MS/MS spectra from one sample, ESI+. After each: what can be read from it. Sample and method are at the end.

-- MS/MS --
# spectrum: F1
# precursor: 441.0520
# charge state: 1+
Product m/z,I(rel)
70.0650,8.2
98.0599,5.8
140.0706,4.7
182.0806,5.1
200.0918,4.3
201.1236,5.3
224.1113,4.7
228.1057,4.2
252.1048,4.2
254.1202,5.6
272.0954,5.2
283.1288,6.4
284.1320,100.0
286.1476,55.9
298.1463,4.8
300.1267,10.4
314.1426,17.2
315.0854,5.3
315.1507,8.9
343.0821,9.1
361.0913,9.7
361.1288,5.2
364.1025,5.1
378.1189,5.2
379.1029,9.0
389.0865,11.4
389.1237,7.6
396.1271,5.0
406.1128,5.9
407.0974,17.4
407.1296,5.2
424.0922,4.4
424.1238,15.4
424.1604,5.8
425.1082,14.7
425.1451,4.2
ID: Reads as calcium adduct ion (CaC17H21O9S+). RT 147 s.

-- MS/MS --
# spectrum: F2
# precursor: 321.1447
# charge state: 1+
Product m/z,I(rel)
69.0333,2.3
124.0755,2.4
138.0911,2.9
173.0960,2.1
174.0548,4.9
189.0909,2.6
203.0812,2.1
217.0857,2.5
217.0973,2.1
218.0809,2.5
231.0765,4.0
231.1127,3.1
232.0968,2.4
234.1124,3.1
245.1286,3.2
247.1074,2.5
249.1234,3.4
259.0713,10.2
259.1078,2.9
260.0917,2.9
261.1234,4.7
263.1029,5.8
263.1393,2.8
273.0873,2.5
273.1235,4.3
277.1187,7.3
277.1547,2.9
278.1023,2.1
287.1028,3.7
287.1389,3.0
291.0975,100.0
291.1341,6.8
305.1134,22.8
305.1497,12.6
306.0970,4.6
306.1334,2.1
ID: C16H21N2O5+; most likely C16H20N2O5 as [M+H]+. No structure assigned. RT 159 s.
Peak formulas, by exact mass: 174.0548: C10H8NO2+; 259.0713: C13H11N2O4+; 261.1234: C14H17N2O3+; 263.1029: C13H15N2O4+; 273.1235: C15H17N2O3+; 277.1187: C14H17N2O4+; 291.0975: C14H15N2O5+; 291.1341: C15H19N2O4+; 305.1134: C15H17N2O5+

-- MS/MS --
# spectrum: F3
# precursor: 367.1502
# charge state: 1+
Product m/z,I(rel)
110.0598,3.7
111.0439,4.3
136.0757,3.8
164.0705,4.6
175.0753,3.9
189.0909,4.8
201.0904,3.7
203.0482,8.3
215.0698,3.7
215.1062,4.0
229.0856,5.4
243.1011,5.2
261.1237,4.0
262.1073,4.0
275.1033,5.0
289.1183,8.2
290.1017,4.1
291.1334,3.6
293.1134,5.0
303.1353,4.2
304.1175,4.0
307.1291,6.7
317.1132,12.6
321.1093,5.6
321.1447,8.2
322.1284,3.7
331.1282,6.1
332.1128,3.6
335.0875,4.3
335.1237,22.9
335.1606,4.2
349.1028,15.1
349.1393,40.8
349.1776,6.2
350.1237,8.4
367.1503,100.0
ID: C17H23N2O7+; most likely C17H22N2O7 as [M+H]+. No structure assigned. RT 167 s.
Peak formulas, by exact mass: 110.0598: C6H8NO+; 111.0439: C6H7O2+; 136.0757: C8H10NO+; 164.0705: C9H10NO2+; 175.0753: C11H11O2+; 189.0909: C12H13O2+; 201.0904: C13H13O2+; 215.0698: C13H11O3+; 215.1062: C14H15O2+; 229.0856: C14H13O3+; 243.1011: C15H15O3+; 261.1237: C14H17N2O3+; 262.1073: C14H16NO4+; 289.1183: C15H17N2O4+; 290.1017: C15H16NO5+; 291.1334: C15H19N2O4+; 293.1134: C14H17N2O5+; 304.1175: C16H18NO5+; 307.1291: C15H19N2O5+; 317.1132: C16H17N2O5+; 321.1447: C16H21N2O5+; 322.1284: C16H20NO6+; 331.1282: C17H19N2O5+; 332.1128: C17H18NO6+; 335.1237: C16H19N2O6+; 349.1393: C17H21N2O6+; 350.1237: C17H20NO7+; 367.1503: C17H23N2O7+ precursor

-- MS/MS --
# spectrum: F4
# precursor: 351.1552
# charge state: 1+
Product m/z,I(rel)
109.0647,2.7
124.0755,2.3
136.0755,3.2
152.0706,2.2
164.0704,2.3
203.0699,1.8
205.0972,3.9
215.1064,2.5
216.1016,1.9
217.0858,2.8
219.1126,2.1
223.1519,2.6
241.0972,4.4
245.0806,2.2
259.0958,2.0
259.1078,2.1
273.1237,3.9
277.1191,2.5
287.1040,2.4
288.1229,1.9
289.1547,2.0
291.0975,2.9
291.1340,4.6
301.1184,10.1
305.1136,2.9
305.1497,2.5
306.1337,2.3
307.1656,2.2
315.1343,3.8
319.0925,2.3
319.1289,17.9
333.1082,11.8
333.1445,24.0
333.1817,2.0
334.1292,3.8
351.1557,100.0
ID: Tentative composition C17H23N2O6+. RT 156 s.
Peak formulas, by exact mass: 109.0647: C7H9O+; 124.0755: C7H10NO+; 136.0755: C8H10NO+; 152.0706: C8H10NO2+; 164.0704: C9H10NO2+; 203.0699: C12H11O3+; 205.0972: C11H13N2O2+; 215.1064: C14H15O2+; 216.1016: C13H14NO2+; 217.0858: C13H13O3+; 219.1126: C12H15N2O2+; 241.0972: C14H13N2O2+; 245.0806: C14H13O4+; 259.0958: C15H15O4+; 259.1078: C14H15N2O3+; 273.1237: C15H17N2O3+; 288.1229: C16H18NO4+; 289.1547: C16H21N2O3+; 291.0975: C14H15N2O5+; 291.1340: C15H19N2O4+; 301.1184: C16H17N2O4+; 305.1136: C15H17N2O5+; 305.1497: C16H21N2O4+; 306.1337: C16H20NO5+; 307.1656: C16H23N2O4+; 315.1343: C17H19N2O4+; 319.1289: C16H19N2O5+; 333.1445: C17H21N2O5+; 351.1557: C17H23N2O6+ precursor

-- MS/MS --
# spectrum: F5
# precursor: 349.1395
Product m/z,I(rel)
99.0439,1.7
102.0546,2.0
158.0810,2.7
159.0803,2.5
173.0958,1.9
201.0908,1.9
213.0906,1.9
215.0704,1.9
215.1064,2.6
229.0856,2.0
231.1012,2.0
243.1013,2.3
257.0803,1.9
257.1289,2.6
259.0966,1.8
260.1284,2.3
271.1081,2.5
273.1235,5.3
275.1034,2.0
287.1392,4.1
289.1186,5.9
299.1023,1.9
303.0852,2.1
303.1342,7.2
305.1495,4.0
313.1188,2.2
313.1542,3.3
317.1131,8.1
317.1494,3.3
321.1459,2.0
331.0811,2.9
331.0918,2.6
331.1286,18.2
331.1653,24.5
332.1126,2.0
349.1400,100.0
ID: Ion formula C17H21N2O6+; adduct and structure open. RT 156 s.
Peak formulas, by exact mass: 99.0439: C5H7O2+; 102.0546: C4H8NO2+; 158.0810: C7H12NO3+; 159.0803: C11H11O+; 173.0958: C12H13O+; 201.0908: C13H13O2+; 213.0906: C14H13O2+; 215.0704: C13H11O3+; 215.1064: C14H15O2+; 229.0856: C14H13O3+; 231.1012: C14H15O3+; 243.1013: C15H15O3+; 257.0803: C15H13O4+; 257.1289: C15H17N2O2+; 259.0966: C15H15O4+; 260.1284: C15H18NO3+; 271.1081: C15H15N2O3+; 273.1235: C15H17N2O3+; 287.1392: C16H19N2O3+; 289.1186: C15H17N2O4+; 299.1023: C16H15N2O4+; 303.0852: C16H15O6+; 303.1342: C16H19N2O4+; 305.1495: C16H21N2O4+; 313.1188: C17H17N2O4+; 317.1131: C16H17N2O5+; 331.1286: C17H19N2O5+; 332.1126: C17H18NO6+; 349.1400: C17H21N2O6+ precursor

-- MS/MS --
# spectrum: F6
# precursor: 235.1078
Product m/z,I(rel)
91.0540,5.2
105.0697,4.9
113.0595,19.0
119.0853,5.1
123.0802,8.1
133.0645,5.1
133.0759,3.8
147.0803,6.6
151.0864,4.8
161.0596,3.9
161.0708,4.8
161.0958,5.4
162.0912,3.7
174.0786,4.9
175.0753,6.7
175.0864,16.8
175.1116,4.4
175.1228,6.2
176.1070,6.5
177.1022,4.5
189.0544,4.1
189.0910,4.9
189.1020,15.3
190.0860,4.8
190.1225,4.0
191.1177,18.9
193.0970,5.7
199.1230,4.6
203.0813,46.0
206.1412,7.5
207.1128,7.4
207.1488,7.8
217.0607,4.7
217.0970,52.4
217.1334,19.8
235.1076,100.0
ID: C12H15N2O3+; most likely C12H14N2O3 as [M+H]+. No structure assigned. RT 130 s.
Peak formulas, by exact mass: 91.0540: C7H7+; 105.0697: C8H9+; 113.0595: C6H9O2+; 119.0853: C9H11+; 123.0802: C8H11O+; 133.0645: C9H9O+; 133.0759: C8H9N2+; 147.0803: C10H11O+; 151.0864: C8H11N2O+; 161.0596: C10H9O2+; 161.0708: C9H9N2O+; 161.0958: C11H13O+; 162.0912: C10H12NO+; 175.0753: C11H11O2+; 175.0864: C10H11N2O+; 176.1070: C11H14NO+; 177.1022: C10H13N2O+; 189.0544: C11H9O3+; 189.1020: C11H13N2O+; 190.0860: C11H12NO2+; 191.1177: C11H15N2O+; 193.0970: C10H13N2O2+; 203.0813: C11H11N2O2+; 207.1128: C11H15N2O2+; 217.0970: C12H13N2O2+; 235.1076: C12H15N2O3+ precursor

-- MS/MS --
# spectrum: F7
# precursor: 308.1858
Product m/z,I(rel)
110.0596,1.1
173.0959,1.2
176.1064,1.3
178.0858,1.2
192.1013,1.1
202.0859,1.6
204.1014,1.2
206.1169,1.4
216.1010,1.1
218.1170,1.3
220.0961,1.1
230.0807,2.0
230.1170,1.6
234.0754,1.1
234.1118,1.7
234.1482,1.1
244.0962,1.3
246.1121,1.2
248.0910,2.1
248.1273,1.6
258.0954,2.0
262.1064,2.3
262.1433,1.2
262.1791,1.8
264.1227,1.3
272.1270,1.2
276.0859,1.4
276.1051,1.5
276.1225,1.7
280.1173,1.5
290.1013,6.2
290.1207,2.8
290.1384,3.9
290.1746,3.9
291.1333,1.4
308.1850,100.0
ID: Tentative composition C17H26NO4+. This scan alone may not settle the call. RT 164 s.

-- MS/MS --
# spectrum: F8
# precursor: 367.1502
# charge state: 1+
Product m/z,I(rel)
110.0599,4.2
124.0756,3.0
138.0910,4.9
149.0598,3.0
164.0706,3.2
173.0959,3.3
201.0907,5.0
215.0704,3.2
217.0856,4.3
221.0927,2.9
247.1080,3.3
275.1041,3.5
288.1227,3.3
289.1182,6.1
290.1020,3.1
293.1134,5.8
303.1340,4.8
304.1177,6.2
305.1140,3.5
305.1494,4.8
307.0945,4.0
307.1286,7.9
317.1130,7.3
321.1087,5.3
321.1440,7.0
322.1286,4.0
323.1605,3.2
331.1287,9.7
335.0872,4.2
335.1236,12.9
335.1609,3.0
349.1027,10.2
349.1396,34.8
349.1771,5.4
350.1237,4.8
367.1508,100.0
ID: Ion formula C17H23N2O7+; adduct and structure open. This scan alone may not settle the call. RT 154 s.
Peak formulas, by exact mass: 110.0599: C6H8NO+; 124.0756: C7H10NO+; 138.0910: C8H12NO+; 149.0598: C9H9O2+; 164.0706: C9H10NO2+; 173.0959: C12H13O+; 201.0907: C13H13O2+; 215.0704: C13H11O3+; 217.0856: C13H13O3+; 221.0927: C11H13N2O3+; 247.1080: C13H15N2O3+; 288.1227: C16H18NO4+; 289.1182: C15H17N2O4+; 290.1020: C15H16NO5+; 293.1134: C14H17N2O5+; 303.1340: C16H19N2O4+; 304.1177: C16H18NO5+; 305.1494: C16H21N2O4+; 307.1286: C15H19N2O5+; 317.1130: C16H17N2O5+; 321.1440: C16H21N2O5+; 322.1286: C16H20NO6+; 323.1605: C16H23N2O5+; 331.1287: C17H19N2O5+; 335.1236: C16H19N2O6+; 349.1396: C17H21N2O6+; 350.1237: C17H20NO7+; 367.1508: C17H23N2O7+ precursor

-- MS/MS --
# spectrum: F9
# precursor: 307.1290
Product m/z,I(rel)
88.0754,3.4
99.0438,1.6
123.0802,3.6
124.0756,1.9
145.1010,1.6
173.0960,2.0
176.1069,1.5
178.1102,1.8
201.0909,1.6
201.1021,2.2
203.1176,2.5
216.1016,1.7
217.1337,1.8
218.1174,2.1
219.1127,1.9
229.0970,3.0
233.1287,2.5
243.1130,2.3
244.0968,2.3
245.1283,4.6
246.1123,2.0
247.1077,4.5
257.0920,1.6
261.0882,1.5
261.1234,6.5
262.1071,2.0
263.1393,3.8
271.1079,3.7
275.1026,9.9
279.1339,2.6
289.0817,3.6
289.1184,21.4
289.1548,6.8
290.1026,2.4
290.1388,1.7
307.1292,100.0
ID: Tentative composition C15H19N2O5+. RT 135 s.
Peak formulas, by exact mass: 88.0754: C4H10NO+; 99.0438: C5H7O2+; 123.0802: C8H11O+; 124.0756: C7H10NO+; 145.1010: C11H13+; 173.0960: C12H13O+; 176.1069: C11H14NO+; 201.0909: C13H13O2+; 201.1021: C12H13N2O+; 203.1176: C12H15N2O+; 216.1016: C13H14NO2+; 217.1337: C13H17N2O+; 218.1174: C13H16NO2+; 219.1127: C12H15N2O2+; 229.0970: C13H13N2O2+; 233.1287: C13H17N2O2+; 243.1130: C14H15N2O2+; 244.0968: C14H14NO3+; 245.1283: C14H17N2O2+; 246.1123: C14H16NO3+; 247.1077: C13H15N2O3+; 257.0920: C14H13N2O3+; 261.1234: C14H17N2O3+; 262.1071: C14H16NO4+; 263.1393: C14H19N2O3+; 271.1079: C15H15N2O3+; 275.1026: C14H15N2O4+; 279.1339: C14H19N2O4+; 289.1184: C15H17N2O4+; 290.1026: C15H16NO5+; 307.1292: C15H19N2O5+ precursor

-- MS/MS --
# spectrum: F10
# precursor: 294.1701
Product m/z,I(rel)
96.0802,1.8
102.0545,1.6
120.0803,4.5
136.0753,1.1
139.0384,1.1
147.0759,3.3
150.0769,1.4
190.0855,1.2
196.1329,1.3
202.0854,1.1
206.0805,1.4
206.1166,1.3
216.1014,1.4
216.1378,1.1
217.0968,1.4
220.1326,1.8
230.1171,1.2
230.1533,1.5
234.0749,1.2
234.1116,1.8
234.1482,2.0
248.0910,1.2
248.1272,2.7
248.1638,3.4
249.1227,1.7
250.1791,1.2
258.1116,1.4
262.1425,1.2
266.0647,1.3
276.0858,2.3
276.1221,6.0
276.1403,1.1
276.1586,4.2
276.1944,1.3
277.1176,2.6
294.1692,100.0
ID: Ion formula C16H24NO4+; adduct and structure open. RT 144 s.
Peak formulas, by exact mass: 96.0802: C6H10N+; 102.0545: C4H8NO2+; 120.0803: C8H10N+; 136.0753: C8H10NO+; 139.0384: C7H7O3+; 190.0855: C11H12NO2+; 196.1329: C11H18NO2+; 206.0805: C11H12NO3+; 206.1166: C12H16NO2+; 216.1014: C13H14NO2+; 216.1378: C14H18NO+; 220.1326: C13H18NO2+; 230.1171: C14H16NO2+; 230.1533: C15H20NO+; 234.1116: C13H16NO3+; 234.1482: C14H20NO2+; 248.1272: C14H18NO3+; 248.1638: C15H22NO2+; 250.1791: C15H24NO2+; 262.1425: C15H20NO3+; 276.1586: C16H22NO3+; 294.1692: C16H24NO4+ precursor

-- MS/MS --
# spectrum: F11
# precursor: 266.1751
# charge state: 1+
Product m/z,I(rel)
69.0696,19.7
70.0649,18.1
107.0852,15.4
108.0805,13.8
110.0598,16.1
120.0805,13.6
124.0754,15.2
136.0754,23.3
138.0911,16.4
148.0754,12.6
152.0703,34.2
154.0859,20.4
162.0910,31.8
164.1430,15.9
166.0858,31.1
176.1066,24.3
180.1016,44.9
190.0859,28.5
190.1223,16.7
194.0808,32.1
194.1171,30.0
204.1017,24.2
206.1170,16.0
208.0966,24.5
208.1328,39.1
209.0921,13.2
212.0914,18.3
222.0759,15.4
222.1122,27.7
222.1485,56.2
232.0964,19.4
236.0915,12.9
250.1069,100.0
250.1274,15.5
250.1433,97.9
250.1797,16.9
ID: Tentative composition C15H24NO3+. RT 128 s.
Peak formulas, by exact mass: 69.0696: C5H9+; 70.0649: C4H8N+; 107.0852: C8H11+; 108.0805: C7H10N+; 110.0598: C6H8NO+; 120.0805: C8H10N+; 124.0754: C7H10NO+; 136.0754: C8H10NO+; 138.0911: C8H12NO+; 148.0754: C9H10NO+; 152.0703: C8H10NO2+; 154.0859: C8H12NO2+; 162.0910: C10H12NO+; 164.1430: C11H18N+; 166.0858: C9H12NO2+; 176.1066: C11H14NO+; 180.1016: C10H14NO2+; 190.1223: C12H16NO+; 194.0808: C10H12NO3+; 194.1171: C11H16NO2+; 204.1017: C12H14NO2+; 206.1170: C12H16NO2+; 208.0966: C11H14NO3+; 208.1328: C12H18NO2+; 222.1122: C12H16NO3+; 222.1485: C13H20NO2+; 250.1433: C14H20NO3+

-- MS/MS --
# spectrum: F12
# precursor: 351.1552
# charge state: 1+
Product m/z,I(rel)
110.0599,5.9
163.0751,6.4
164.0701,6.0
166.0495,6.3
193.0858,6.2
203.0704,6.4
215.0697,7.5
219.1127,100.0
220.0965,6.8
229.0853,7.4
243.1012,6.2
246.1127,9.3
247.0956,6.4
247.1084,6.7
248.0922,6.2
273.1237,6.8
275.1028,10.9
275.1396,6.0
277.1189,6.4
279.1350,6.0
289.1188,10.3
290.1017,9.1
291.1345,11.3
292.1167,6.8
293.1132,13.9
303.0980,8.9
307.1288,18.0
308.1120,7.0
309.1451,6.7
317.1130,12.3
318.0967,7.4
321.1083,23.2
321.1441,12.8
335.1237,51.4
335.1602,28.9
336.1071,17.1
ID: Tentative composition C17H23N2O6+. This scan alone may not settle the call. RT 162 s.
Peak formulas, by exact mass: 110.0599: C6H8NO+; 163.0751: C10H11O2+; 164.0701: C9H10NO2+; 166.0495: C8H8NO3+; 193.0858: C11H13O3+; 203.0704: C12H11O3+; 215.0697: C13H11O3+; 219.1127: C12H15N2O2+; 220.0965: C12H14NO3+; 229.0853: C14H13O3+; 243.1012: C15H15O3+; 246.1127: C14H16NO3+; 247.0956: C14H15O4+; 248.0922: C13H14NO4+; 273.1237: C15H17N2O3+; 275.1028: C14H15N2O4+; 277.1189: C14H17N2O4+; 289.1188: C15H17N2O4+; 290.1017: C15H16NO5+; 291.1345: C15H19N2O4+; 292.1167: C15H18NO5+; 293.1132: C14H17N2O5+; 303.0980: C15H15N2O5+; 307.1288: C15H19N2O5+; 308.1120: C15H18NO6+; 317.1130: C16H17N2O5+; 321.1083: C15H17N2O6+; 321.1441: C16H21N2O5+; 335.1237: C16H19N2O6+

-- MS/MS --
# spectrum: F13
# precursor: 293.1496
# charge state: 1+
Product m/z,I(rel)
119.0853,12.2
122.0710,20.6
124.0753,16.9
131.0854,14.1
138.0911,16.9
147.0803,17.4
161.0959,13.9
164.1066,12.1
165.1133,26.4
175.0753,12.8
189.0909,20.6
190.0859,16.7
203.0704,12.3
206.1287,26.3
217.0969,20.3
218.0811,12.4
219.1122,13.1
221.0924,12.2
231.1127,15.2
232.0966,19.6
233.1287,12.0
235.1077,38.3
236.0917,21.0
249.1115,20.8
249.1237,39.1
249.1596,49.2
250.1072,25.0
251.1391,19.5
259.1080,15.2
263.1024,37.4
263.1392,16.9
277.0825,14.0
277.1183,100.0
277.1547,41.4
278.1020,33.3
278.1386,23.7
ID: Reads as calcium adduct ion (CaC9H25N4O4+). RT 160 s.

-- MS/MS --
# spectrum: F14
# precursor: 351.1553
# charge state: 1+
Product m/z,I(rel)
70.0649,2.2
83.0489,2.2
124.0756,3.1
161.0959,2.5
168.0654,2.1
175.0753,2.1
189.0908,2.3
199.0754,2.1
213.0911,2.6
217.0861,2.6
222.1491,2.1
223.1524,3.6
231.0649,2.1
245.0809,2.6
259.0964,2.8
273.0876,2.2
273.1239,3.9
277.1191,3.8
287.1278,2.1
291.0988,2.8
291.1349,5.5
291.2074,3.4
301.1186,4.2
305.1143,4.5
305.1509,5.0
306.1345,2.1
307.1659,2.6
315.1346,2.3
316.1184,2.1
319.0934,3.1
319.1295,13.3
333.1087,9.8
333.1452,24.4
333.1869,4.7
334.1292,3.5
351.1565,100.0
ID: Ion formula C17H23N2O6+; adduct and structure open. RT 168 s.

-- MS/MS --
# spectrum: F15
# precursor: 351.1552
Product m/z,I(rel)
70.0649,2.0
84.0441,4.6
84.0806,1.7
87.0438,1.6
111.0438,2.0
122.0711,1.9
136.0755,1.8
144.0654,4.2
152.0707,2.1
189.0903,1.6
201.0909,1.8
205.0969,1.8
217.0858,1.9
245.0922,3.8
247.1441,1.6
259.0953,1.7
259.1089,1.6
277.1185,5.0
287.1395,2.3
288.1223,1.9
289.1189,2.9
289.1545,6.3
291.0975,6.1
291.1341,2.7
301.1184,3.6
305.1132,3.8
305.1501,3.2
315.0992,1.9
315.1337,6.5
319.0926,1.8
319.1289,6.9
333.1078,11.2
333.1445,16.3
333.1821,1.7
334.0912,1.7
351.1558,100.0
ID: C17H23N2O6+; most likely C17H22N2O6 as [M+H]+. No structure assigned. RT 135 s.
Peak formulas, by exact mass: 70.0649: C4H8N+; 84.0441: C4H6NO+; 84.0806: C5H10N+; 87.0438: C4H7O2+; 111.0438: C6H7O2+; 136.0755: C8H10NO+; 144.0654: C6H10NO3+; 152.0707: C8H10NO2+; 189.0903: C12H13O2+; 201.0909: C13H13O2+; 205.0969: C11H13N2O2+; 217.0858: C13H13O3+; 245.0922: C13H13N2O3+; 247.1441: C14H19N2O2+; 259.0953: C15H15O4+; 277.1185: C14H17N2O4+; 287.1395: C16H19N2O3+; 288.1223: C16H18NO4+; 289.1545: C16H21N2O3+; 291.0975: C14H15N2O5+; 291.1341: C15H19N2O4+; 301.1184: C16H17N2O4+; 305.1132: C15H17N2O5+; 315.1337: C17H19N2O4+; 319.1289: C16H19N2O5+; 333.1445: C17H21N2O5+; 351.1558: C17H23N2O6+ precursor

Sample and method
Acquired on: Orbitrap Fusion Lumos
Method: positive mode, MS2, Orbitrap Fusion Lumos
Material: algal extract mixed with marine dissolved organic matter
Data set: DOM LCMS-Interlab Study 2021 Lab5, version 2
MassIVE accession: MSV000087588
